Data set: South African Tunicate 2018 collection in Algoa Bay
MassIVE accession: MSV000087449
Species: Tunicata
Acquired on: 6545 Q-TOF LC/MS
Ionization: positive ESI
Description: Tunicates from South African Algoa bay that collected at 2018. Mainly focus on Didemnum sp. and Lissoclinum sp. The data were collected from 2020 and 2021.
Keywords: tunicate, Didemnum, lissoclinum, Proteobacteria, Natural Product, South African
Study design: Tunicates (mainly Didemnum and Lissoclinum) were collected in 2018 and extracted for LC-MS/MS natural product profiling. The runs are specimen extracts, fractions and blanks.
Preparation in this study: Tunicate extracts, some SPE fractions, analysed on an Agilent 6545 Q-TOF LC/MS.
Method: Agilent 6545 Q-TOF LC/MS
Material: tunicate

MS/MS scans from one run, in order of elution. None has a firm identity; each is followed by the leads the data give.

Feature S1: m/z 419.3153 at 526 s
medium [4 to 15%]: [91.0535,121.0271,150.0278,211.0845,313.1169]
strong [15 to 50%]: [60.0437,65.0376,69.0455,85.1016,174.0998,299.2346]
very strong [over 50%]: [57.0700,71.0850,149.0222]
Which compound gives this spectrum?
C26H43O4+; most likely C26H42O4 as [M+H]+. No structure assigned. Likely class: Benzene and substituted derivatives. This scan alone may not settle the call. Confidence 0.80.
Candidates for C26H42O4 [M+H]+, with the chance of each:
- Diisononyl phthalate, CC(C)CCCCCCOC(=O)c1ccccc1C(=O)OCCCCCCC(C)C: 0.19
- Octyl decyl phthalate, CCCCCCCCCCOC(=O)c1ccccc1C(=O)OCCCCCCCC: 0.05
- Dinonyl phthalate, CCCCCCCCCOC(=O)c1ccccc1C(=O)OCCCCCCCCC: 0.04
- CC(C)CCCCCCCOC(=O)c1ccccc1C(=O)OCCCCCC(C)C: 0.03
- not listed: 0.69
Assigned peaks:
- m/z 57.0700 C4H9+
- m/z 65.0376 C5H5+
- m/z 71.0850 C5H11+
- m/z 85.1016 C6H13+
- m/z 91.0535 C7H7+

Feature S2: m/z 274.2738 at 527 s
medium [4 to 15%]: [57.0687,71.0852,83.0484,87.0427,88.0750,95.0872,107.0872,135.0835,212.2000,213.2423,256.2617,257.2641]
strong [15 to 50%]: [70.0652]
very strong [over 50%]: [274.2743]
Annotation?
C16H36NO2+; most likely C16H35NO2 as [M+H]+. No structure assigned.

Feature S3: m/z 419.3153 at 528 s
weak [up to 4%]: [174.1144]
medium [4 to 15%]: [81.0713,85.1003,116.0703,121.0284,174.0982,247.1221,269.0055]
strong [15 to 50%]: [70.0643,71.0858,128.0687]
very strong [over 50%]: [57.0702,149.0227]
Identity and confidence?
Small ions: 116.0703 C5H10NO2+, 85.1003 C6H13+, 71.0858 C5H11+, 70.0643 C4H8N+, 57.0702 C4H9+. Possible markers: 70.0643 (proline immonium).

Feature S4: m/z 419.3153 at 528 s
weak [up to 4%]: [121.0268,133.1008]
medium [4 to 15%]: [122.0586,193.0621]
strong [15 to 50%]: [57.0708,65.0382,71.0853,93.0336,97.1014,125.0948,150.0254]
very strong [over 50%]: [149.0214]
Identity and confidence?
Ion formula C26H43O4+; adduct and structure open. This scan alone may not settle the call.

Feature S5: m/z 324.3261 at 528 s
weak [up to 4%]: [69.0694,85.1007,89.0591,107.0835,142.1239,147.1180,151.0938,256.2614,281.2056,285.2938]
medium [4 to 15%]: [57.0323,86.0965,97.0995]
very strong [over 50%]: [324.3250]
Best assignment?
Tentative composition C21H42NO+.

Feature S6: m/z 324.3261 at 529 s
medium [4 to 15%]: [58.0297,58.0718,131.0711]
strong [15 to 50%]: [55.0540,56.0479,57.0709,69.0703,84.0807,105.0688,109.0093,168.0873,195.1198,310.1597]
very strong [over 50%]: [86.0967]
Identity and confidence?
Tentative composition C21H42NO+. Confidence 0.85.
Candidates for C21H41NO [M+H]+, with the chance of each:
- 1-piperidin-1-ylhexadecan-1-one, CCCCCCCCCCCCCCCC(=O)N1CCCCC1: 0.38
- not listed: 0.62
Assigned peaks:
- m/z 55.0540 C4H7+
- m/z 69.0703 C5H9+
- m/z 84.0807 C5H10N+
- m/z 86.0967 C5H12N+

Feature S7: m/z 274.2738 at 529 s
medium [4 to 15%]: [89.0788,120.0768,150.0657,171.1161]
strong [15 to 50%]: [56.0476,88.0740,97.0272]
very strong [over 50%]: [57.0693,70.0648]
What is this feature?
Tentatively Lauryldiethanolamine, CCCCCCCCCCCCN(CCO)CCO or a related isomer (C16H35NO2, [M+H]+). This scan alone may not settle the call. Confidence 0.57.
Candidates, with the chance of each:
- Lauryldiethanolamine, CCCCCCCCCCCCN(CCO)CCO as [M+H]+: 0.39
- Palmitic acid, CCCCCCCCCCCCCCCC(=O)O as [M+NH4]+: 0.07
- not listed: 0.54
Assigned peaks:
- m/z 57.0693 C4H9+
- m/z 70.0648 C4H8N+

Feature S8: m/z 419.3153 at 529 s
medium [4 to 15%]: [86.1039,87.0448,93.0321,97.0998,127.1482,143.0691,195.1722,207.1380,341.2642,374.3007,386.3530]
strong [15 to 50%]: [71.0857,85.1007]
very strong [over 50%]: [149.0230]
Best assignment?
Candidate ion formulas, none certain: C26H43O4+ (score 0.80, explains 51%). The first would be C26H42O4 as [M+H]+. If C26H43O4+: main product ions: 207.1380 C13H19O2+, 149.0230 C8H5O3+, 127.1482 C9H19+, 87.0448 C4H7O2+, 85.1007 C6H13+, 71.0857 C5H11+. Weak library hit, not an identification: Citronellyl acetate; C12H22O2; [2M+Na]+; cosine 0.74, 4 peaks.

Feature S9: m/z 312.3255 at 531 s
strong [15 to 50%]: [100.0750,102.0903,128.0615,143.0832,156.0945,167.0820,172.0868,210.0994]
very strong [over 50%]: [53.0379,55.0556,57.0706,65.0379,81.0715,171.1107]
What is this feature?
Ion formula C20H42NO+; adduct and structure open. This scan alone may not settle the call.

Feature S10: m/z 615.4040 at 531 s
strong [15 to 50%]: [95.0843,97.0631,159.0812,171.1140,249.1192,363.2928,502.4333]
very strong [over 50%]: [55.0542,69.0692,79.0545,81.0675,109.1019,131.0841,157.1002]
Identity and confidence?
Tentative composition C40H55O5+.

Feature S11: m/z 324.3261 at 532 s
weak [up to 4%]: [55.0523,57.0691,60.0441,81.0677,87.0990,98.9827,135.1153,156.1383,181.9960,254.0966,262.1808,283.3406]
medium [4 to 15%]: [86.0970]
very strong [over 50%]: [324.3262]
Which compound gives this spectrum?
Tentative composition C21H42NO+.

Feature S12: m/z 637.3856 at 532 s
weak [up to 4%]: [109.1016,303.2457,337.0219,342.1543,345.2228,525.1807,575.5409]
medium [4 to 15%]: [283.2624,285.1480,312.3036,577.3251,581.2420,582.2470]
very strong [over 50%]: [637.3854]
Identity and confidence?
Small ions: 109.1016 C8H13+.

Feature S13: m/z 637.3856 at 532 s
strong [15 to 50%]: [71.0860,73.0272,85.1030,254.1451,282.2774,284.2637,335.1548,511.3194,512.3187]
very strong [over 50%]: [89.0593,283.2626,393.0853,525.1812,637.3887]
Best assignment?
Small ions: 89.0593 C4H9O2+, 71.0860 C5H11+. Possible markers: 89.0593 (polyethylene glycol unit).

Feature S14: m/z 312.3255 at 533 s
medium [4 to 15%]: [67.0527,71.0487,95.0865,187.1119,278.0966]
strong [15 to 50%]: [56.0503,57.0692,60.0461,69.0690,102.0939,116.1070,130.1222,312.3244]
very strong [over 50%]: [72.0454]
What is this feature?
Ion formula C20H42NO+; adduct and structure open. This scan alone may not settle the call.

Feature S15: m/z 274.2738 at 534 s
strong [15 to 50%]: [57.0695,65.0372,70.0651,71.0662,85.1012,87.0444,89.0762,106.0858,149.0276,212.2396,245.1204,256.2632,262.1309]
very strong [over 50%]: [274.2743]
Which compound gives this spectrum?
Tentatively Lauryldiethanolamine, CCCCCCCCCCCCN(CCO)CCO or a related isomer (C16H35NO2, [M+H]+). Confidence 0.61.
Candidates, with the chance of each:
- Lauryldiethanolamine, CCCCCCCCCCCCN(CCO)CCO as [M+H]+: 0.44
- Palmitic acid, CCCCCCCCCCCCCCCC(=O)O as [M+NH4]+: 0.09
- Methyl pentadecanoate, CCCCCCCCCCCCCCC(=O)OC as [M+NH4]+: 0.04
- not listed: 0.43
Assigned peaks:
- m/z 57.0695 C4H9+
- m/z 70.0651 C4H8N+
- m/z 85.1012 C6H13+
- m/z 87.0444 C4H7O2+
- m/z 106.0858 C4H12NO2+
- m/z 256.2632 C16H34NO+ (H2O lost)
- m/z 274.2743 C16H36NO2+ (precursor)
